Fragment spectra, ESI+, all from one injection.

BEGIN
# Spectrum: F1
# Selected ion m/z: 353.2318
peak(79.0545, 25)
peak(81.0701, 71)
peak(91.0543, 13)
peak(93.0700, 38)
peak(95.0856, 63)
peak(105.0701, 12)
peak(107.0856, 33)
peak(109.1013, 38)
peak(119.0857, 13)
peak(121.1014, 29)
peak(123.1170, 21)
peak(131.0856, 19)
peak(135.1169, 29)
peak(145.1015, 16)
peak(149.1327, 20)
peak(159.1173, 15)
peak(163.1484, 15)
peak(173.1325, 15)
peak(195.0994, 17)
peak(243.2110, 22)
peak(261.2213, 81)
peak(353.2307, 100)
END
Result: Best ion formula, uncertain: C20H33O5+. Retention 666 s.
Peaks:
79.0545 = C6H7+
81.0701 = C6H9+
91.0543 = C7H7+
93.0700 = C7H9+
95.0856 = C7H11+
105.0701 = C8H9+
107.0856 = C8H11+
109.1013 = C8H13+
119.0857 = C9H11+
121.1014 = C9H13+
123.1170 = C9H15+
131.0856 = C10H11+
135.1169 = C10H15+
145.1015 = C11H13+
149.1327 = C11H17+
159.1173 = C12H15+
163.1484 = C12H19+
173.1325 = C13H17+
243.2110 = C18H27+
261.2213 = C18H29O+ loss of C2H4O4
353.2307 = precursor

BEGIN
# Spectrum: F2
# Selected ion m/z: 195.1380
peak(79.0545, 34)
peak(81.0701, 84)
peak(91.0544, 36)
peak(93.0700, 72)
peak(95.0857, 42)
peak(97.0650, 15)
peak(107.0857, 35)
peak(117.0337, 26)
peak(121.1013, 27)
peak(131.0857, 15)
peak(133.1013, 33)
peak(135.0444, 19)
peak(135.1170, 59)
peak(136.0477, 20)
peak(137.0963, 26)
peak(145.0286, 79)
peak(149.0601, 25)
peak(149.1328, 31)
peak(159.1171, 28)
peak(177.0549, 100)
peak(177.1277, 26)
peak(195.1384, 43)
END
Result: Ion formula C12H19O2+; adduct and structure open. Retention 596 s.
Peaks:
79.0545 = C6H7+
81.0701 = C6H9+
91.0544 = C7H7+
93.0700 = C7H9+
95.0857 = C7H11+
97.0650 = C6H9O+ loss of C6H10O
107.0857 = C8H11+ loss of C4H8O2
121.1013 = C9H13+ loss of C3H6O2
131.0857 = C10H11+ loss of C2H8O2
133.1013 = C10H13+ loss of C2H6O2
135.1170 = C10H15+ loss of C2H4O2
137.0963 = C9H13O+ loss of C3H6O
149.1328 = C11H17+ loss of CH2O2
159.1171 = C12H15+ loss of 2 H2O
177.1277 = C12H17O+ loss of H2O
195.1384 = precursor

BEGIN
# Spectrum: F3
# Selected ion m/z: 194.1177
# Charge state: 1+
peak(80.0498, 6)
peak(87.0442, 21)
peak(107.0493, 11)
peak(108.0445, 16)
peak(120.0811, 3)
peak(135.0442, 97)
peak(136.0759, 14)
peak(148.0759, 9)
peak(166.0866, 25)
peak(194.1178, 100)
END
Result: Ion C11H16NO2+, likely [M+H]+ of C11H15NO2; structure open. Retention 735 s.
Structure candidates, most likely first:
isoproterenol, CC(C)NCC(O)c1ccc(O)c(O)c1 as [M+H-H2O]+ (0.05)
2-phenyl-2-(propylamino)acetic acid, CCCNC(C(=O)O)c1ccccc1 as [M+H]+ (0.05)
2-phenyl-2-(propan-2-ylamino)acetic acid, CC(C)NC(C(=O)O)c1ccccc1 as [M+H]+ (0.03)
other (0.87)
Peaks:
80.0498 = C5H6N+
87.0442 = C4H7O2+
107.0493 = C7H7O+ loss of C4H9NO
108.0445 = C6H6NO+ loss of C5H10O
135.0442 = C8H7O2+ loss of C3H9N
136.0759 = C8H10NO+ loss of C3H6O
148.0759 = C9H10NO+ loss of C2H6O
166.0866 = C9H12NO2+ loss of C2H4
194.1178 = precursor

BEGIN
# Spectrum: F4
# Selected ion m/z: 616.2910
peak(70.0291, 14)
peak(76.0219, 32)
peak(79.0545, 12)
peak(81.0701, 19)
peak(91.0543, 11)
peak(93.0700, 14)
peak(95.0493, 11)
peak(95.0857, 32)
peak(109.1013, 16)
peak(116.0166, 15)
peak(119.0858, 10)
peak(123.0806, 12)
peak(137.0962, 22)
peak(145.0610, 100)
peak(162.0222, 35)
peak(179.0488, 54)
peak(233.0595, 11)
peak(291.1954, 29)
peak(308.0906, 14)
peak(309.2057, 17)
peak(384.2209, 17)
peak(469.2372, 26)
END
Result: Best ion formula, uncertain: C28H46N3O10S+. A better scan would help confirm this. Retention 584 s.
Peaks:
70.0291 = C3H4NO+
76.0219 = C2H6NS+
79.0545 = C6H7+
81.0701 = C6H9+
91.0543 = C7H7+
93.0700 = C7H9+
95.0493 = C6H7O+
95.0857 = C7H11+
109.1013 = C8H13+
116.0166 = C4H6NOS+
119.0858 = C9H11+
123.0806 = C8H11O+
137.0962 = C9H13O+
145.0610 = C5H9N2O3+
162.0222 = C5H8NO3S+
291.1954 = C18H27O3+
308.0906 = C10H18N3O6S+
309.2057 = C18H29O4+
384.2209 = C20H34NO4S+
469.2372 = C23H37N2O6S+

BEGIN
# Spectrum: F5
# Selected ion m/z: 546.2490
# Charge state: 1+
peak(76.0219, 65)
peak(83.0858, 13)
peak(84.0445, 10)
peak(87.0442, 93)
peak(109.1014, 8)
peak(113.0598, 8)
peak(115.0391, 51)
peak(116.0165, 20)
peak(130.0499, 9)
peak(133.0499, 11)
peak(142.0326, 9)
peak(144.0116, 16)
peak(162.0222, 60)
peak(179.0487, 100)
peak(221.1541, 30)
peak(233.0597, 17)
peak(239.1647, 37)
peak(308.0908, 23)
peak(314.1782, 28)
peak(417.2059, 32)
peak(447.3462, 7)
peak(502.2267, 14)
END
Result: Best ion formula, uncertain: C24H40N3O9S+. Class: Carboxylic acids and derivatives. Retention 575 s.
Peaks:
76.0219 = C2H6NS+
83.0858 = C6H11+
84.0445 = C4H6NO+
87.0442 = C4H7O2+
109.1014 = C8H13+
113.0598 = C6H9O2+
115.0391 = C5H7O3+
116.0165 = C4H6NOS+
130.0499 = C5H8NO3+
133.0499 = C5H9O4+
142.0326 = C6H8NOS+
144.0116 = C5H6NO2S+
162.0222 = C5H8NO3S+
221.1541 = C14H21O2+
239.1647 = C14H23O3+
308.0908 = C10H18N3O6S+
314.1782 = C16H28NO3S+
417.2059 = C19H33N2O6S+

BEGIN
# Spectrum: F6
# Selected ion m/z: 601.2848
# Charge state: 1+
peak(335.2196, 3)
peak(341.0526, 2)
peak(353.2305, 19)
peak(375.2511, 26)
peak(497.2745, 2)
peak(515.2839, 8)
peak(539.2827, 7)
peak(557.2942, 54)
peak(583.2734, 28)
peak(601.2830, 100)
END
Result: Best ion formula, uncertain: C27H46NaO13+. Retention 657 s.
Peaks:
335.2196 = C18H32NaO4+
353.2305 = C18H34NaO5+
375.2511 = C21H36NaO4+
515.2839 = C24H44NaO10+ loss of C3H2O3
539.2827 = C26H44NaO10+ loss of CH2O3
557.2942 = C26H46NaO11+ loss of CO2
583.2734 = C27H44NaO12+ loss of H2O
601.2830 = precursor

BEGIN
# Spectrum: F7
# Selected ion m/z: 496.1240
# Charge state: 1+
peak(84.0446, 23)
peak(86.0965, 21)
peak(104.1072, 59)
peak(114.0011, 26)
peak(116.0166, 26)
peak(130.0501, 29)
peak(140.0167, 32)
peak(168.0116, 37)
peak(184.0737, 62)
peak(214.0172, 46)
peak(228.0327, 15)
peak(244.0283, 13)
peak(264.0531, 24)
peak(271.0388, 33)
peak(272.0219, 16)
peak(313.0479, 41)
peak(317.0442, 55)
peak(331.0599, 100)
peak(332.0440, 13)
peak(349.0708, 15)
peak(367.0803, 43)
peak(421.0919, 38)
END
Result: Mass differences fit C2H5NO2 to 421.0919, C5H7NO3 to 367.0803. Candidate ion formulas, none certain: C17H26N3O12S+ (score 0.65, explains 100%). If right, neutral C17H25N3O12S, [M+H]+. Assuming C17H26N3O12S+: peaks explained: 421.0919 C15H21N2O10S+, 367.0803 C12H19N2O9S+, 349.0708 C12H17N2O8S+, 332.0440 C12H14NO8S+, 331.0599 C12H15N2O7S+, 317.0442 C11H13N2O7S+, 271.0388 C10H11N2O5S+, 244.0283 C9H10NO5S+, 228.0327 C9H10NO4S+, 214.0172 C8H8NO4S+, 168.0116 C7H6NO2S+, 140.0167 C6H6NOS+, 130.0501 C5H8NO3+, 116.0166 C4H6NOS+, 114.0011 C4H4NOS+, 104.1072 C5H14NO+, 86.0965 C5H12N+, 84.0446 C4H6NO+. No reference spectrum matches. Retention 935 s.

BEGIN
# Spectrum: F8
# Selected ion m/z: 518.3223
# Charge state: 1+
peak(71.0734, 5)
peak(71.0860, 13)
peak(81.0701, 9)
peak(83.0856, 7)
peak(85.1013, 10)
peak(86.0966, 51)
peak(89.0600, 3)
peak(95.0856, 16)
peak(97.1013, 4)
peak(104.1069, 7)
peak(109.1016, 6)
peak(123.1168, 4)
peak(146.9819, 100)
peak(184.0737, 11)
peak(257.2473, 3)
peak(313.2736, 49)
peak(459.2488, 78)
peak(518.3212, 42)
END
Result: Probably LPC 16:0, C24H50NO7P, as [M+Na]+. Retention 754 s.
Peaks:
71.0860 = C5H11+
81.0701 = C6H9+
83.0856 = C6H11+
85.1013 = C6H13+
86.0966 = C5H12N+
95.0856 = C7H11+
104.1069 = C5H14NO+
109.1016 = C8H13+
123.1168 = C9H15+
146.9819 = C2H5NaO4P+
313.2736 = C19H37O3+
459.2488 = C21H41NaO7P+ loss of C3H9N
518.3212 = precursor

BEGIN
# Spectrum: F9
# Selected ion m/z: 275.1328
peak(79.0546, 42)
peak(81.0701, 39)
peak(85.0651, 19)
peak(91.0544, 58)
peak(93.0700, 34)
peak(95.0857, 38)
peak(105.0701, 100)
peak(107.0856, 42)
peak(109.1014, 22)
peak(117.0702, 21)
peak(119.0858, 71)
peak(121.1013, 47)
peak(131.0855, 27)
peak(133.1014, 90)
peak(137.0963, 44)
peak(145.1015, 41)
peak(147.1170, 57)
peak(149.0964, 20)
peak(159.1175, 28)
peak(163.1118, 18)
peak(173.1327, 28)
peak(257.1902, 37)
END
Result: Fragments with one fitting formula: 173.1327 C13H17+, 159.1175 C12H15+, 147.1170 C11H15+, 145.1015 C11H13+, 137.0963 C9H13O+, 133.1014 C10H13+, 131.0855 C10H11+, 121.1013 C9H13+, 119.0858 C9H11+, 117.0702 C9H9+, 109.1014 C8H13+, 107.0856 C8H11+, 105.0701 C8H9+, 95.0857 C7H11+, 93.0700 C7H9+, 91.0544 C7H7+, 85.0651 C5H9O+, 81.0701 C6H9+, 79.0546 C6H7+. Candidate ion formulas, none certain: C14H19N4S+ (score 0.24, explains 87%). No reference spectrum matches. Retention 604 s.

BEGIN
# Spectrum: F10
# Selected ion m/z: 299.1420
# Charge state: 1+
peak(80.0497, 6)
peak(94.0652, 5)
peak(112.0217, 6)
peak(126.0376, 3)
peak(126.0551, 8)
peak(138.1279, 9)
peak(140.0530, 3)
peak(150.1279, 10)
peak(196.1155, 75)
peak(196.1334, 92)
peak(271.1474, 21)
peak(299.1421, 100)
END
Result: Mass differences fit CO to 271.1474. Fragments with one fitting formula: 150.1279 C10H16N+, 138.1279 C9H16N+, 126.0551 C6H8NO2+, 94.0652 C6H8N+, 80.0497 C5H6N+. Candidate ion formulas, none certain: C14H23N2O3S+ (score 0.41, explains 100%). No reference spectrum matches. Retention 670 s.

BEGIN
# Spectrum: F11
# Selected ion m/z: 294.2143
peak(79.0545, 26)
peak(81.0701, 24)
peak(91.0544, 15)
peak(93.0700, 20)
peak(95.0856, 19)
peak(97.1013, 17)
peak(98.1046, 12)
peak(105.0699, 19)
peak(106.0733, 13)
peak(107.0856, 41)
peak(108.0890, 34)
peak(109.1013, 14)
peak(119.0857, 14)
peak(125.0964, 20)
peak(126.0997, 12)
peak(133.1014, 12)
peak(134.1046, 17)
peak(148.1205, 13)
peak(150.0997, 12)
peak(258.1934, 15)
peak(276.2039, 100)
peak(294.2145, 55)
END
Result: Ion formula C18H29O3+; adduct and structure open. What was isolated is the M+1 isotope of that ion. Retention 580 s.

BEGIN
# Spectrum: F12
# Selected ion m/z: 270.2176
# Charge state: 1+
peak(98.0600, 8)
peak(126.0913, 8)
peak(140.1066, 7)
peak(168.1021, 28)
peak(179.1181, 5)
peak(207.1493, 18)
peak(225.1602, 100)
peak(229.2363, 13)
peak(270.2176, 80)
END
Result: Ion C14H28N3O2+, likely [M+H]+ of C14H27N3O2; structure open. Retention 856 s.
Peaks:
98.0600 = C5H8NO+
126.0913 = C7H12NO+
140.1066 = C8H14NO+
168.1021 = C9H14NO2+
207.1493 = C12H19N2O+ loss of C2H9NO
225.1602 = C12H21N2O2+ loss of C2H7N
270.2176 = precursor

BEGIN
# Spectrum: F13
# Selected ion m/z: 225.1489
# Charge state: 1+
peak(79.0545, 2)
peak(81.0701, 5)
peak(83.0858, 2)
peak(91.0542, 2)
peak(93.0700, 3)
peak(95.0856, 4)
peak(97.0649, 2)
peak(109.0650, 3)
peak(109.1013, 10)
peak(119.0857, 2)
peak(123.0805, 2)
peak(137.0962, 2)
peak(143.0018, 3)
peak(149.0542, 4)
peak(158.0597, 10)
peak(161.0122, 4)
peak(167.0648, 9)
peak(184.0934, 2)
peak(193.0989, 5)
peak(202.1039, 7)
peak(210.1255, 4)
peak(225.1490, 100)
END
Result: Ion C13H21O3+, likely [M+H]+ of C13H20O3; structure open. Retention 642 s.
Peaks:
79.0545 = C6H7+
81.0701 = C6H9+
83.0858 = C6H11+
91.0542 = C7H7+
93.0700 = C7H9+
95.0856 = C7H11+
97.0649 = C6H9O+
109.0650 = C7H9O+
109.1013 = C8H13+
119.0857 = C9H11+
123.0805 = C8H11O+
137.0962 = C9H13O+ loss of C4H8O2
210.1255 = C12H18O3+•
225.1490 = precursor

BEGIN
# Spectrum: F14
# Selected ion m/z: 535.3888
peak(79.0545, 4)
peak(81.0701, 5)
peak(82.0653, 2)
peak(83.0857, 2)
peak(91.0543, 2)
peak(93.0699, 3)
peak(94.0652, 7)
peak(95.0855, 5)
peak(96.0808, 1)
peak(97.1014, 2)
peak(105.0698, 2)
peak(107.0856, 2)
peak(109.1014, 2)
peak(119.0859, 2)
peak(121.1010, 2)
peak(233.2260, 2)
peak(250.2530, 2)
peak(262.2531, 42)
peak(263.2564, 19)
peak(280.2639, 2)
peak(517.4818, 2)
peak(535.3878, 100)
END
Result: Fragments with one fitting formula: 109.1014 C8H13+, 107.0856 C8H11+, 105.0698 C8H9+, 95.0855 C7H11+, 94.0652 C6H8N+, 93.0699 C7H9+, 81.0701 C6H9+, 79.0545 C6H7+. No formula scored well. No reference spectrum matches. Retention 849 s.

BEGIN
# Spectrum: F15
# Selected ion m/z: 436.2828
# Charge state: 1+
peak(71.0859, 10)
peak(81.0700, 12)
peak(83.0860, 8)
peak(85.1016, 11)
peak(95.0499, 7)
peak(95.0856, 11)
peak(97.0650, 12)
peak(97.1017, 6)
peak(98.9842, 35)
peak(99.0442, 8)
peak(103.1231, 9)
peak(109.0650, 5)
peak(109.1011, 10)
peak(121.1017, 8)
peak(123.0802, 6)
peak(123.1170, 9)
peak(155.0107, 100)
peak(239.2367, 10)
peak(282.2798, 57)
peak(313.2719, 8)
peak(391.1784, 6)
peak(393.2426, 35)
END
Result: Probably LPE 16:0, C21H44NO7P, as [M+H-H2O]+. Retention 764 s.
Peaks:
71.0859 = C5H11+
81.0700 = C6H9+
83.0860 = C6H11+
85.1016 = C6H13+
95.0499 = C6H7O+
95.0856 = C7H11+
97.0650 = C6H9O+
97.1017 = C7H13+
98.9842 = H4O4P+
99.0442 = C5H7O2+
109.0650 = C7H9O+
109.1011 = C8H13+
121.1017 = C9H13+
123.0802 = C8H11O+
123.1170 = C9H15+
155.0107 = C3H8O5P+
239.2367 = C16H31O+
282.2798 = C18H36NO+

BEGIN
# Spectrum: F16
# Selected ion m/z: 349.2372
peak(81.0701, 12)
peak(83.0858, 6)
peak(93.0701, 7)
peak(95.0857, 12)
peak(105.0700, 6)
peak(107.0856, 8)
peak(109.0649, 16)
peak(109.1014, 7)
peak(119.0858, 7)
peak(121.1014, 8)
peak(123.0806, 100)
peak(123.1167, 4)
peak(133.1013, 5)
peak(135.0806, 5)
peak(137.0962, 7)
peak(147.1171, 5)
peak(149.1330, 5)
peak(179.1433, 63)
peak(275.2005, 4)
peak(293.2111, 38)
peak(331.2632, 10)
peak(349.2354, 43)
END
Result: Best ion formula, uncertain: C19H34NaO4+. Retention 786 s.
Peaks:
81.0701 = C6H9+
83.0858 = C6H11+
93.0701 = C7H9+
95.0857 = C7H11+
105.0700 = C8H9+
107.0856 = C8H11+
109.0649 = C7H9O+
109.1014 = C8H13+
119.0858 = C9H11+
121.1014 = C9H13+
123.0806 = C8H11O+
133.1013 = C10H13+
135.0806 = C9H11O+
137.0962 = C9H13O+
147.1171 = C11H15+
149.1330 = C11H17+
179.1433 = C12H19O+
293.2111 = C18H29O3+ loss of CH5NaO
349.2354 = precursor

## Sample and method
Organism or sample type: Solanum lycopersicum
Instrument: Q Exactive
Method: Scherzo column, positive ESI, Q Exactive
Extract: methanol-water (1:1)
Material: Locular Tissue
Title: Tomato Endophyte Positive Mode
Repository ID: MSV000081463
